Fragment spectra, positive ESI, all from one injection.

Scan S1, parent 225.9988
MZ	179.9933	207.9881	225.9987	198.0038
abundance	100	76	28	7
annotation	C8H6NS2+ (loss of CH2O2)	C9H6NOS2+ (loss of H2O)	precursor	C8H8NOS2+ (loss of CO)
Assignment: [M+H]+ of C9H7NO2S2, probably 2-(1,3-benzothiazol-2-ylsulfanyl)acetic acid, O=C(O)CSc1nc2ccccc2s1. Class: Benzothiazoles. Retention 10.4 min.
Structure candidates for C9H7NO2S2 [M+H]+, most likely first: 2-(1,3-benzothiazol-2-ylsulfanyl)acetic acid, O=C(O)CSc1nc2ccccc2s1 0.79; none of these 0.21

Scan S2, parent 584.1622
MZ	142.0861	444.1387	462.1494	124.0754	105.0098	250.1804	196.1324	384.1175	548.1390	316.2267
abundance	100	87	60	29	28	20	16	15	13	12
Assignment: Low-mass fragments fit 142.0861 C7H12NO2+, 124.0754 C7H10NO+. No confident formula. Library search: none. Retention 10.5 min.

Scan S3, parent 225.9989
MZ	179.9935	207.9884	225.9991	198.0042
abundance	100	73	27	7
annotation	C8H6NS2+ (loss of CH2O2)	C9H6NOS2+ (loss of H2O)	precursor	C8H8NOS2+ (loss of CO)
Assignment: [M+H]+ of C9H7NO2S2, probably 2-(1,3-benzothiazol-2-ylsulfanyl)acetic acid, O=C(O)CSc1nc2ccccc2s1. Class: Benzothiazoles. Retention 10.6 min.
Structure candidates for C9H7NO2S2 [M+H]+, most likely first: 2-(1,3-benzothiazol-2-ylsulfanyl)acetic acid, O=C(O)CSc1nc2ccccc2s1 0.79; none of these 0.21

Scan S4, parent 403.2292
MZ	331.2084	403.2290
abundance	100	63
annotation	C15H32NaO6+ (loss of C3H4O2)	precursor
Assignment: Best ion formula, uncertain: C18H36NaO8+. Retention 10.5 min.

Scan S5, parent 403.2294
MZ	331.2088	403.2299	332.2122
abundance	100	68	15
annotation	C15H32NaO6+ (loss of C3H4O2)	precursor	-
Assignment: Ion C18H36NaO8+, likely [M+Na]+ of C18H36O8; structure open. Retention 10.3 min.
Structure candidates for C18H36O8 [M+Na]+, most likely first: CC(O)COC(C)COC(C)COC(C)COC(C)COCCC(=O)O 0.30; CCC(C)COCCOCCOCCOCCOCCOCCC(=O)O 0.12; CC(O)COC(C)COC(C)COC(C)COC(C)COC(C)C(=O)O (in silico) 0.03; none of these 0.55

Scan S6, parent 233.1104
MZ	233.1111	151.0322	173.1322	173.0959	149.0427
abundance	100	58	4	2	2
annotation	precursor	C7H7N2S+ (loss of C6H10)	C13H17+ (loss of N2S)	-	-
Assignment: Tentatively N-Cyclohexyl-1,3-benzothiazol-2-amine, c1ccc2sc(NC3CCCCC3)nc2c1 or a related isomer (C13H16N2S, [M+H]+). This scan alone may not settle the call. Retention 10.5 min.
Structure candidates for C13H16N2S [M+H]+, most likely first: N-Cyclohexyl-1,3-benzothiazol-2-amine, c1ccc2sc(NC3CCCCC3)nc2c1 0.31; 3-cyclohexyl-1H-benzimidazole-2-thione, S=c1[nH]c2ccccc2n1C1CCCCC1 0.03; none of these 0.66

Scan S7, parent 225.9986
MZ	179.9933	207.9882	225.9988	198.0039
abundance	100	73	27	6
annotation	C8H6NS2+ (loss of CH2O2)	C9H6NOS2+ (loss of H2O)	precursor	C8H8NOS2+ (loss of CO)
Assignment: [M+H]+ of C9H7NO2S2, probably 2-(1,3-benzothiazol-2-ylsulfanyl)acetic acid, O=C(O)CSc1nc2ccccc2s1. Retention 10.5 min.
Structure candidates for C9H7NO2S2 [M+H]+, most likely first: 2-(1,3-benzothiazol-2-ylsulfanyl)acetic acid, O=C(O)CSc1nc2ccccc2s1 0.79; none of these 0.21

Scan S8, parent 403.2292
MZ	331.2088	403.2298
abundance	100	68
annotation	C15H32NaO6+ (loss of C3H4O2)	precursor
Assignment: Best ion formula, uncertain: C18H36NaO8+. Retention 10.4 min.

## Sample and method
Source given for the study: environmental samples
MS platform: Q Exactive
Preparation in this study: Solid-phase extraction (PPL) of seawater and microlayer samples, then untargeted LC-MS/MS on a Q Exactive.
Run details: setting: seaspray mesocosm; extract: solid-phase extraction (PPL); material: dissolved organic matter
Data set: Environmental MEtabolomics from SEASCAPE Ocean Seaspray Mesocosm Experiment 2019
